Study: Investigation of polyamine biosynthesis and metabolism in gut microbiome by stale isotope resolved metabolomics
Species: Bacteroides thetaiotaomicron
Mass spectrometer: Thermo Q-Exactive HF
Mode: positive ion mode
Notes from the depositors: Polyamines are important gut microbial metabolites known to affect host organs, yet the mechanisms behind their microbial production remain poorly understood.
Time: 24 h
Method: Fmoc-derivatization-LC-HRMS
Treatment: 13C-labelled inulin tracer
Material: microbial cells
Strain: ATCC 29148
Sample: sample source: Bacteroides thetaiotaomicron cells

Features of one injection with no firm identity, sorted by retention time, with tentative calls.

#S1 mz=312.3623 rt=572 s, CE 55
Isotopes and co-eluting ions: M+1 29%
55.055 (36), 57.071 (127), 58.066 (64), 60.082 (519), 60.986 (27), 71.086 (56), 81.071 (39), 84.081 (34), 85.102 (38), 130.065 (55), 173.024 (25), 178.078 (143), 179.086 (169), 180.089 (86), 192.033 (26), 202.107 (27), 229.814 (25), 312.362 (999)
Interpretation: Tentatively trimethyl(octadecyl)azanium, CCCCCCCCCCCCCCCCCC[N+](C)(C)C or a related isomer (C21H46N, [M]+).
Annotated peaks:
55.055: C4H7+
57.071: C4H9+
58.066: C3H8N+
60.082: C3H10N+
71.086: C5H11+
85.102: C6H13+
312.362: C21H46N+ precursor
Possible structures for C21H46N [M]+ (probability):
trimethyl(octadecyl)azanium, CCCCCCCCCCCCCCCCCC[N+](C)(C)C: 0.66
not listed: 0.34

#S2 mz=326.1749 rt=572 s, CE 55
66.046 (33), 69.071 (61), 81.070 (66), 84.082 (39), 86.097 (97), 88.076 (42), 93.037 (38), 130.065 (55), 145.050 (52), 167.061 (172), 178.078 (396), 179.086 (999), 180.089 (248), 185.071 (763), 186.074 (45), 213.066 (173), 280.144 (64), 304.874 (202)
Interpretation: Small ions: 130.065 C9H8N+, 86.097 C5H12N+, 81.070 C6H9+, 69.071 C5H9+. No formula scored well. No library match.

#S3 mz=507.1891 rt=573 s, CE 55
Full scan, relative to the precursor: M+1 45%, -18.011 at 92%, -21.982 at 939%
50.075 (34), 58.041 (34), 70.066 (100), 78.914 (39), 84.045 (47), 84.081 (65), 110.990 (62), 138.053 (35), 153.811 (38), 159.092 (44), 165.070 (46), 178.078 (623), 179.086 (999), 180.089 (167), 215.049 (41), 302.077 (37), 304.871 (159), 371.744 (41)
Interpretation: Tentatively O=C(NC(Cc1ccccc1)C(=O)N1CCCC1C(=O)O)OCC1c2ccccc2-c2ccccc21 or a related isomer (C29H28N2O5, [M+Na]+). Likely class: Carboxylic acids and derivatives. This ion alone may not settle the call.
Annotated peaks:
70.066: C4H8N+
84.045: C4H6NO+
84.081: C5H10N+
159.092: C10H11N2+
165.070: C13H9+
178.078: C14H10+•
179.086: C14H11+
